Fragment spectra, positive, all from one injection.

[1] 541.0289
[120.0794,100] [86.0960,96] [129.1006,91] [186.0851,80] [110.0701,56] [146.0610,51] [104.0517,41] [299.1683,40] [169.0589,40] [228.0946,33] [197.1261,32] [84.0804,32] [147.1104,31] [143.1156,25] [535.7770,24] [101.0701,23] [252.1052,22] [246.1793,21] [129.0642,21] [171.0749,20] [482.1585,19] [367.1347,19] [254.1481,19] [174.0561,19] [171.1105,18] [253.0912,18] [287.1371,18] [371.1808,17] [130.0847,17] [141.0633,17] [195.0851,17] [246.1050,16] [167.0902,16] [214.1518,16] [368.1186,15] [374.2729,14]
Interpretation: Small ions: 101.0701 C4H9N2O+, 86.0960 C5H12N+, 84.0804 C5H10N+. Commonly read as 86.0960 (leucine or isoleucine immonium), 84.0804 (lysine or pipecolate immonium), though other structures fit. No formula scored well. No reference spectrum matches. Retention time: 4.0 min.

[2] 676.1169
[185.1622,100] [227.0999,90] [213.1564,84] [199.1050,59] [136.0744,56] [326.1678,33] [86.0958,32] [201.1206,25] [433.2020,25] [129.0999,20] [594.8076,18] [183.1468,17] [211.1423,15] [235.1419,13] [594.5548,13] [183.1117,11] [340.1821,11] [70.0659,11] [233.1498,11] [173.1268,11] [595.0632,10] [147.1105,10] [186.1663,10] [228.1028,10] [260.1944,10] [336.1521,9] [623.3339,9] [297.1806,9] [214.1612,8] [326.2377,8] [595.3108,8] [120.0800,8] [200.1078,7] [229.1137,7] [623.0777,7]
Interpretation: Small ions: 86.0958 C5H12N+, 70.0659 C4H8N+. Commonly read as 86.0958 (leucine or isoleucine immonium), though other structures fit. No formula scored well. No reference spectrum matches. Retention time: 3.9 min.

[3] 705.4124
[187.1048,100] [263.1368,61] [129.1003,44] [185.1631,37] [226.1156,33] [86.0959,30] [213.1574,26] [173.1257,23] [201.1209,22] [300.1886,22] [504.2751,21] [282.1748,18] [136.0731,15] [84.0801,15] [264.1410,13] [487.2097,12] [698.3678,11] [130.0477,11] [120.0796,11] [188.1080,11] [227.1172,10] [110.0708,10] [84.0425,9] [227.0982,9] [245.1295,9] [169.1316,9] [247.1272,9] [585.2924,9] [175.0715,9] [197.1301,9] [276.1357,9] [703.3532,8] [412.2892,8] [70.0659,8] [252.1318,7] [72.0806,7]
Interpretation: Small ions: 86.0959 C5H12N+, 84.0801 C5H10N+, 72.0806 C4H10N+, 70.0659 C4H8N+. Commonly read as 86.0959 (leucine or isoleucine immonium), though other structures fit. No formula scored well. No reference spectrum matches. Retention time: 3.9 min.

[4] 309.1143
[85.0281,100][C4H5O2+] [129.0539,31][C6H9O3+ loss of C13H8O] [147.0618,18] [71.0499,16][C4H7O+] [83.0492,6][C5H7O+] [127.0366,6] [99.0406,6] [145.0458,5] [97.0277,5][C5H5O2+] [111.0431,5][C6H7O2+ loss of C13H10O2] [86.0300,5] [87.0436,5][C4H7O2+] [109.0258,4] [101.0581,4] [75.0441,4] [163.0575,3] [91.0390,3] [71.0123,3] [73.0286,3]
Interpretation: Best ion formula, uncertain: C19H17O4+. Possibly formed in the source. Confidence 0.56. Retention time: 4.0 min.

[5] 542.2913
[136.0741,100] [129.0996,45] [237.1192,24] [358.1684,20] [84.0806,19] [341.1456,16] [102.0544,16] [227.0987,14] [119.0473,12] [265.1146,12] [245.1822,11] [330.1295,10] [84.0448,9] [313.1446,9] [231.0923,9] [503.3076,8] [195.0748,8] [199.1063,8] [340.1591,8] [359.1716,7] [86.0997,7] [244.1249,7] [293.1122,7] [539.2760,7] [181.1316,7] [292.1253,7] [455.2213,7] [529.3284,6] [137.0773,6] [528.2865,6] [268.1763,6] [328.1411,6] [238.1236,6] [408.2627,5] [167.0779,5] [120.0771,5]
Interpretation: Small ions: 102.0544 C4H8NO2+, 84.0806 C5H10N+, 84.0448 C4H6NO+. Commonly read as 84.0806 (lysine or pipecolate immonium), though other structures fit. No formula scored well. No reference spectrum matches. Retention time: 4.1 min.

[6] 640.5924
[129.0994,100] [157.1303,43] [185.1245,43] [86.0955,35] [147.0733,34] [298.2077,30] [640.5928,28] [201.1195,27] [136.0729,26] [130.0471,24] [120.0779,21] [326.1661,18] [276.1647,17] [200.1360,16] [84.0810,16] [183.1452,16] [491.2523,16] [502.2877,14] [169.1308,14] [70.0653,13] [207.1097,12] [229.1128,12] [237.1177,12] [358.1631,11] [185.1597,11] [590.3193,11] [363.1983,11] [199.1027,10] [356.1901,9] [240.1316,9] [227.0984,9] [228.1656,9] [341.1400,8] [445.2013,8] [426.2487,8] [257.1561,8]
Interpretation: Small ions: 86.0955 C5H12N+, 84.0810 C5H10N+, 70.0653 C4H8N+. Commonly read as 86.0955 (leucine or isoleucine immonium), 84.0810 (lysine or pipecolate immonium), though other structures fit. No formula scored well. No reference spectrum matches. Retention time: 3.8 min.

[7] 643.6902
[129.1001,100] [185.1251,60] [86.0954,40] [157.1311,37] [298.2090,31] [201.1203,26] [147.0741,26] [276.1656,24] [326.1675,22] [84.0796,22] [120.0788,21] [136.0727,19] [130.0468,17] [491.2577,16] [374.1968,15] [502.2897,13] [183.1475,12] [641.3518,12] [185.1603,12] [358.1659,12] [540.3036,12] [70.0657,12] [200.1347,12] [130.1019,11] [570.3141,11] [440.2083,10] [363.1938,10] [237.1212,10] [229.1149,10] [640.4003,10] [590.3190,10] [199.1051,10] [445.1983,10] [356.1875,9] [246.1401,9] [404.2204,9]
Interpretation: Small ions: 86.0954 C5H12N+, 84.0796 C5H10N+, 70.0657 C4H8N+. Commonly read as 86.0954 (leucine or isoleucine immonium), 84.0796 (lysine or pipecolate immonium), though other structures fit. No formula scored well. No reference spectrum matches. Retention time: 3.8 min.

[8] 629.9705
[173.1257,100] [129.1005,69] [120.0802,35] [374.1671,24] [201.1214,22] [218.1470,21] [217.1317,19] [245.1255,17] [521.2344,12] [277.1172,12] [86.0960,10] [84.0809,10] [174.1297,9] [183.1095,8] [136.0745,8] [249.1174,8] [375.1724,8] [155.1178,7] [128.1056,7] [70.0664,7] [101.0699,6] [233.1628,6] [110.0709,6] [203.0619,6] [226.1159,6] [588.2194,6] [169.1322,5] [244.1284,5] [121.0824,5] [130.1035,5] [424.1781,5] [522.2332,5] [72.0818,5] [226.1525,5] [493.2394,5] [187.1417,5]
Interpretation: Small ions: 101.0699 C4H9N2O+, 86.0960 C5H12N+, 84.0809 C5H10N+, 72.0818 C4H10N+. No formula scored well. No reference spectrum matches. Retention time: 3.9 min.

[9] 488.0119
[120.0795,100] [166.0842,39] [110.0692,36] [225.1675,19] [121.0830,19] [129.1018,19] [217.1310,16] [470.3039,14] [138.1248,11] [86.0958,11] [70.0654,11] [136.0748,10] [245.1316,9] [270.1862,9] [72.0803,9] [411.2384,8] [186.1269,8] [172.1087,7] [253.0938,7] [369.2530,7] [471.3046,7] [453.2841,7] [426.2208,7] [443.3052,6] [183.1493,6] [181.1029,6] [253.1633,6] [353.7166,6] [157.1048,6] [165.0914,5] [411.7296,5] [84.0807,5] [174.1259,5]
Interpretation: Small ions: 86.0958 C5H12N+, 84.0807 C5H10N+, 72.0803 C4H10N+, 70.0654 C4H8N+. No formula scored well. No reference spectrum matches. Retention time: 4.2 min.

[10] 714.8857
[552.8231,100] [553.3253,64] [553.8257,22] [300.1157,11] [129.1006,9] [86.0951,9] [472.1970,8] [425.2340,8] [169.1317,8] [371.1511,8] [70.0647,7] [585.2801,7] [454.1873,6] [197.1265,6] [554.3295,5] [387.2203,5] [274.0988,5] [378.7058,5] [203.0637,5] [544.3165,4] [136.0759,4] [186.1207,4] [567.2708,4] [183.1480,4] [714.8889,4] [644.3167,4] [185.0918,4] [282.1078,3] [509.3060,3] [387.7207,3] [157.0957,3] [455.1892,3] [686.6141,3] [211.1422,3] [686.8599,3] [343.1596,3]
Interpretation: Small ions: 86.0951 C5H12N+, 70.0647 C4H8N+. No formula scored well. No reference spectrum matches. Retention time: 3.9 min.

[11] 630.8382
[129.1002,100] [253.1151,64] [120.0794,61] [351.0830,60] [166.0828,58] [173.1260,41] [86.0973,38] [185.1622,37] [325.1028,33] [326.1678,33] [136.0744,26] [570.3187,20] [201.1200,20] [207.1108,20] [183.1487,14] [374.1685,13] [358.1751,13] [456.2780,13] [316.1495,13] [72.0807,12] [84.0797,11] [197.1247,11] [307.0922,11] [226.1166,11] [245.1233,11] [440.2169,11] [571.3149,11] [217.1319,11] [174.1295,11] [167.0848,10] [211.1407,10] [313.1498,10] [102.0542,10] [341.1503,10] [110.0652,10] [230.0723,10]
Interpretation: Small ions: 102.0542 C4H8NO2+, 86.0973 C5H12N+, 84.0797 C5H10N+, 72.0807 C4H10N+. Commonly read as 86.0973 (leucine or isoleucine immonium), though other structures fit. No formula scored well. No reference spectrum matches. Retention time: 3.9 min.

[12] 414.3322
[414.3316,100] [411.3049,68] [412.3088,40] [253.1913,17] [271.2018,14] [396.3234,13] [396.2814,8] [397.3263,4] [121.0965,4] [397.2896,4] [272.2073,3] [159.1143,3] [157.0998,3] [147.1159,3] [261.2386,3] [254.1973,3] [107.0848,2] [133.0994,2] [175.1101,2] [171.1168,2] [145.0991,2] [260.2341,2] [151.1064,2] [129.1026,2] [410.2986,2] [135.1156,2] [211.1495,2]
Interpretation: Mass differences fit H2O to 396.3234. Small ions: 121.0965 C4H13N2O2+. No formula scored well. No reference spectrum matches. Retention time: 4.0 min.

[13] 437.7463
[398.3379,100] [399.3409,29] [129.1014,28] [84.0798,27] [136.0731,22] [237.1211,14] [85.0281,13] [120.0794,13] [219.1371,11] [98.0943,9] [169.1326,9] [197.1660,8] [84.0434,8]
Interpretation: Small ions: 85.0281 C4H5O2+, 84.0798 C5H10N+. Commonly read as 84.0798 (lysine or pipecolate immonium), though other structures fit. No formula scored well. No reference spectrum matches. Retention time: 4.1 min.

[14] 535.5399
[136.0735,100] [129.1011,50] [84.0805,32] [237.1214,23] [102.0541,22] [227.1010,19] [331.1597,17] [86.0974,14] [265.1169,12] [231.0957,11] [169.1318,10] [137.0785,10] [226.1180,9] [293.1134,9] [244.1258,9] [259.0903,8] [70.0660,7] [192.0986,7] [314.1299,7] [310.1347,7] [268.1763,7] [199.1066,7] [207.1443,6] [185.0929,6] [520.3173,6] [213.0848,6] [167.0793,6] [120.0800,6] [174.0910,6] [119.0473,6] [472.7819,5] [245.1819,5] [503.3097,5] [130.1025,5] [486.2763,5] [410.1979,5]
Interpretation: Small ions: 102.0541 C4H8NO2+, 86.0974 C5H12N+, 84.0805 C5H10N+, 70.0660 C4H8N+. Commonly read as 84.0805 (lysine or pipecolate immonium), though other structures fit. No formula scored well. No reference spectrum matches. Retention time: 4.1 min.

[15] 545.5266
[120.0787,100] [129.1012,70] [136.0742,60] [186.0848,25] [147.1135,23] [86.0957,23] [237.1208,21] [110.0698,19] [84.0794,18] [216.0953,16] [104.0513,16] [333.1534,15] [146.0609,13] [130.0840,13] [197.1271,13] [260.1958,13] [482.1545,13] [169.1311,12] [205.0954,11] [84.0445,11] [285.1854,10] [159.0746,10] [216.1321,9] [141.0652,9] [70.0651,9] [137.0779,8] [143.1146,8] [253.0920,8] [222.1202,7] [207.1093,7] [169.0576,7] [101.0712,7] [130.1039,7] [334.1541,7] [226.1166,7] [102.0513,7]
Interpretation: Small ions: 101.0712 C4H9N2O+, 86.0957 C5H12N+, 84.0445 C4H6NO+, 70.0651 C4H8N+. Commonly read as 86.0957 (leucine or isoleucine immonium), though other structures fit. No formula scored well. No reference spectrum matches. Retention time: 4.0 min.

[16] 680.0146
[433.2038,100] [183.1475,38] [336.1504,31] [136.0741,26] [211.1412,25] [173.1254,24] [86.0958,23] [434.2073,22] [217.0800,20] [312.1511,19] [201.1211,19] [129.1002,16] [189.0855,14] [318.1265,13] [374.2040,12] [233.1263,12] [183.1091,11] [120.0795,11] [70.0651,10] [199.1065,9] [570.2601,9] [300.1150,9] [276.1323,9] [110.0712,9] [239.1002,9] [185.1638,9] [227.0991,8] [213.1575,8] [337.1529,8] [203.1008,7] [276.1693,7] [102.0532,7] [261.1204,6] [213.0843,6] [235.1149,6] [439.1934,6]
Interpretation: Small ions: 86.0958 C5H12N+, 70.0651 C4H8N+. Commonly read as 86.0958 (leucine or isoleucine immonium), though other structures fit. No formula scored well. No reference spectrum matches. Retention time: 4.0 min.

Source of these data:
Organism or sample type: Solanum tuberosum
Acquired on: maXis
Preparation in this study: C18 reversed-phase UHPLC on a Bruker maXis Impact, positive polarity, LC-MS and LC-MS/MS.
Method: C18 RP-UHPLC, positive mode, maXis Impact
Project: Food potato 2018
